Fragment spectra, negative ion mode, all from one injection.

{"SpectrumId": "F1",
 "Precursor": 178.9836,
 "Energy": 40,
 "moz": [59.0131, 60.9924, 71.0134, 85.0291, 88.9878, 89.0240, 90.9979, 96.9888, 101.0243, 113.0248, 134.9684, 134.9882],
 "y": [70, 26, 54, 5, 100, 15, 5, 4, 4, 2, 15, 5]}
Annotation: The ion at 88.9878 would be the monomer if this is a proton-bound dimer. Formula: undetermined. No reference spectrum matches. The spectrum may be mixed. RT 152 s.

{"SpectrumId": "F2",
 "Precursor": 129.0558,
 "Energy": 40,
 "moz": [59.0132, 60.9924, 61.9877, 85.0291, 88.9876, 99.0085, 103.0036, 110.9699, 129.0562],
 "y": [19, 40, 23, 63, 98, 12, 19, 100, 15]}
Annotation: Best ion formula, uncertain: C6H9O3-. Much of the strong signal is not assigned to this ion. The spectrum may be mixed. RT 152 s.

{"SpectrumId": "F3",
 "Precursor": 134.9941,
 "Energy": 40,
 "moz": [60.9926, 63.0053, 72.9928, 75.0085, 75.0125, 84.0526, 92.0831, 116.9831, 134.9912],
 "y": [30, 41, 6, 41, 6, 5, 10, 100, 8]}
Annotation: Best ion formula, uncertain: C3H3O6-. RT 153 s.
Peaks:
  60.9926 = CHO3-
  72.9928 = C2HO3-
  116.9831 = C3HO5-

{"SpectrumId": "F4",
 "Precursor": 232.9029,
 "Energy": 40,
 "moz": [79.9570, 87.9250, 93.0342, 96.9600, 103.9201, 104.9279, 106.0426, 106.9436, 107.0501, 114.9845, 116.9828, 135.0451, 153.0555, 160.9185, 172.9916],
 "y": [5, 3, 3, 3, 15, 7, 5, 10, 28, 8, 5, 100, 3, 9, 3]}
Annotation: Likely inorganic or metal-containing ion. A better scan would help confirm this. The spectrum may be mixed. RT 153 s.

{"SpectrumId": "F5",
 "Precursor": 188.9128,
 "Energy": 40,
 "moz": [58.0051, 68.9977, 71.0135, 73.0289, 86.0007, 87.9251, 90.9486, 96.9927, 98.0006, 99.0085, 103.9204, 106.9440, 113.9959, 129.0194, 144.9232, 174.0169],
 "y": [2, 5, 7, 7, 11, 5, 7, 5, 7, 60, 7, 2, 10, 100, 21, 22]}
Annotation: Likely inorganic or metal-containing ion. A better scan would help confirm this. The spectrum may be mixed. RT 153 s.

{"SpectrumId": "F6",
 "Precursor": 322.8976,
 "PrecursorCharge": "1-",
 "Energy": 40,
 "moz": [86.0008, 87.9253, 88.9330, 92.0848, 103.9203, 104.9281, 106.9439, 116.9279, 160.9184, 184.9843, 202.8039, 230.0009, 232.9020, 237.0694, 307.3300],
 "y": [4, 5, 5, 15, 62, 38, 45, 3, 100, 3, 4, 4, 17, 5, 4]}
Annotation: Likely inorganic or metal-containing ion. RT 154 s.

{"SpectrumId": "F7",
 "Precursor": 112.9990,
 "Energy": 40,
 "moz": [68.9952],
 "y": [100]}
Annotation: Ion formula C3HN2O3-; adduct and structure open. Much of the strong signal is not assigned to this ion. The spectrum may be mixed. RT 155 s.

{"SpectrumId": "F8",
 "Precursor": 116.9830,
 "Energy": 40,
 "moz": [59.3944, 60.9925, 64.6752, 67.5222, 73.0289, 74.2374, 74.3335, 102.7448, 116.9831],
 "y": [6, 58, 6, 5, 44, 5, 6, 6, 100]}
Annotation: Ion formula C3HO5-; adduct and structure open. Possibly formed in the source. RT 155 s.
Peaks:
  60.9925 = CHO3-
  116.9831 = C3HO5- (precursor)

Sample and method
Source: Canis lupus familiaris
MS platform: Thermo Q Exactive Orbitrap
Sample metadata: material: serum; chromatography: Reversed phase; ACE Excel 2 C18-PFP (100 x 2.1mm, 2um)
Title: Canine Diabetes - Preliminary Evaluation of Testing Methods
